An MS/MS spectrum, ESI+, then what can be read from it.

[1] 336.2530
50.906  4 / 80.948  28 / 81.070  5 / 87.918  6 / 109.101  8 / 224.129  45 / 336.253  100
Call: Ion formula C20H34NO3+; adduct and structure open. A better scan would help confirm this. tR 322 s.
Assigned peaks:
- 81.070: C6H9+
- 109.101: C8H13+
- 224.129: C12H18NO3+
- 336.253: C20H34NO3+ (precursor)

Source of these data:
Source given for the study: environmental samples
Acquired on: Q Exactive
Preparation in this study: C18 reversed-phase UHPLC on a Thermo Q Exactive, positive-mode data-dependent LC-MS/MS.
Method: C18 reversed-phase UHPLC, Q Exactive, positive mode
Dataset: EMP 500 Metabolomics
Keywords: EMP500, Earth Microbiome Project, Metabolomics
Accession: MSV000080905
